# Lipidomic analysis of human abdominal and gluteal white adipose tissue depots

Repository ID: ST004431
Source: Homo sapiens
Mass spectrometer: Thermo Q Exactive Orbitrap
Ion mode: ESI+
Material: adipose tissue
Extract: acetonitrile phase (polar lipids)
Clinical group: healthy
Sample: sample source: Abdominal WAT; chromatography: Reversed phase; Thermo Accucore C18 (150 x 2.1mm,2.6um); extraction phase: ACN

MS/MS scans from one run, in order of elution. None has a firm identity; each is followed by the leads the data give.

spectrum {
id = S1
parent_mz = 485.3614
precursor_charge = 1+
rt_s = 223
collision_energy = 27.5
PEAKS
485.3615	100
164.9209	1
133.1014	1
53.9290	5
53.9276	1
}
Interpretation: Ion formula C29H50NaO4+; adduct and structure open. This ion alone may not settle the call.

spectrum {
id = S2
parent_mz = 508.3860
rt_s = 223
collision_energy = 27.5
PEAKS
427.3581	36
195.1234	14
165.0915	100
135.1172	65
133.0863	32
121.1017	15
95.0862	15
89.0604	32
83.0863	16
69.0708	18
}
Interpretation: Likely formula C26H50O8 ([M+NH4]+, ion C26H54NO8+). This scan alone may not settle the call. The spectrum may be mixed.
Assigned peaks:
  69.0708 = C5H9+
  83.0863 = C6H11+
  89.0604 = C4H9O2+
  95.0862 = C7H11+
  121.1017 = C9H13+
  133.0863 = C6H13O3+
  135.1172 = C10H15+
  165.0915 = C10H13O2+
  195.1234 = C8H19O5+

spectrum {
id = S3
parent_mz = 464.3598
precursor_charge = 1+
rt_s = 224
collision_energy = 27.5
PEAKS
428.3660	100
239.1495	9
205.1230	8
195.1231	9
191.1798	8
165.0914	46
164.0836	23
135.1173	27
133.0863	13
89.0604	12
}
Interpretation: Best ion formula, uncertain: C24H50NO7+. This spectrum alone may not be enough to confirm it.
Ranked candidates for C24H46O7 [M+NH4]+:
  Tetraethylene glycol di(2-ethylhexanoate), CCCCC(CC)C(=O)OCCOCCOCCOCCOC(=O)C(CC)CCCC, p=0.48
  2-[2-[2-(2-octanoyloxyethoxy)ethoxy]ethoxy]ethyl octanoate, CCCCCCCC(=O)OCCOCCOCCOCCOC(=O)CCCCCCC, p=0.03
  none of these, p=0.49
Assigned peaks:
  135.1173 = C10H15+
  164.0836 = C10H12O2+•
  165.0914 = C10H13O2+
  191.1798 = C14H23+
  195.1231 = C8H19O5+
  205.1230 = C13H17O2+
  239.1495 = C10H23O6+

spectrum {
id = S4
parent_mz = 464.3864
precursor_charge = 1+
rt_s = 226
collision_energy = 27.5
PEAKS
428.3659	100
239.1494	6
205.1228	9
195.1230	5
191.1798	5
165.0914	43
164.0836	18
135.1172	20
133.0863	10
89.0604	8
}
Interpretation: Ranked ion formulas (unconfirmed): C27H50N3O3+ (81% of fragment height). Losses from the precursor: 2 H2O to 428.3659. By mass alone: 135.1172 C10H15+, 133.0863 C6H13O3+, 89.0604 C4H9O2+.

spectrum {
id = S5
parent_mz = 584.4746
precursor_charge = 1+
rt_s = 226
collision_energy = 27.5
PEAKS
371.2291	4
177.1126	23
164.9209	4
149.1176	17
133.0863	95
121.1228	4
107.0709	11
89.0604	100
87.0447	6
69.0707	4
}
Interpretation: [M+NH4]+ of C30H62O9; a weak lead is CCCCCCCCCCCCCCOCCOCCOCCOCCOCCOCCOCCOCCO or something close to it. Class: Organooxygen compounds.
Ranked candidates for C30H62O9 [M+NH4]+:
  CCCCCCCCCCCCCCOCCOCCOCCOCCOCCOCCOCCOCCO, p=0.57
  none of these, p=0.43
Assigned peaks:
  87.0447 = C4H7O2+
  89.0604 = C4H9O2+
  107.0709 = C4H11O3+
  133.0863 = C6H13O3+
  149.1176 = C7H17O3+
  177.1126 = C8H17O4+

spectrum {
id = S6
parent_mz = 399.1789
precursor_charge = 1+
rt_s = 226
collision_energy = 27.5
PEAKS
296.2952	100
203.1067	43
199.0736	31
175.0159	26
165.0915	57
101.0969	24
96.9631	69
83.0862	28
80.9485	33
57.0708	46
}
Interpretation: Ion formula C18H32KO7+; adduct and structure open. Class: Carboxylic acids and derivatives. This ion alone may not settle the call.
Assigned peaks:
  57.0708 = C4H9+
  83.0862 = C6H11+
  101.0969 = C6H13O+
  165.0915 = C10H13O2+
  175.0159 = C8H8KO2+
  199.0736 = C8H16KO3+
  203.1067 = C13H15O2+

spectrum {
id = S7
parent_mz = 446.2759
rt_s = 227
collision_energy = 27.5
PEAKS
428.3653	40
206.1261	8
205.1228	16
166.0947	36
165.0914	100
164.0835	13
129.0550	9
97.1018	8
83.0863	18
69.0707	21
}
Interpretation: Best ion formula, uncertain: C22H40NO8+. The spectrum may be mixed.
Ranked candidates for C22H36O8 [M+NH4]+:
  O=C1CCCCCCC(=O)OCCCCOC(=O)CCCCC(=O)OCCCCO1 (in silico), p=0.06
  CC1(C)COC(=O)CCCCC(=O)OCC(C)(C)COC(=O)CCCCC(=O)OC1, p=0.06
  O=C1CCCCC(=O)OCCCCOC(=O)CCCCC(=O)OCCCCCCO1 (in silico), p=0.03
  none of these, p=0.85
Assigned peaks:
  69.0707 = C5H9+
  83.0863 = C6H11+
  97.1018 = C7H13+
  129.0550 = C6H9O3+
  164.0835 = C10H12O2+•
  165.0914 = C10H13O2+
  205.1228 = C13H17O2+

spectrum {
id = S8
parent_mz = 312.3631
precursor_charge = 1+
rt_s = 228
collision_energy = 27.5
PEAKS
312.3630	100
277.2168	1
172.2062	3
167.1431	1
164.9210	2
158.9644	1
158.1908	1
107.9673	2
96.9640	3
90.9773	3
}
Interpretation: By mass alone: 172.2062 C11H26N+, 158.1908 C10H24N+.
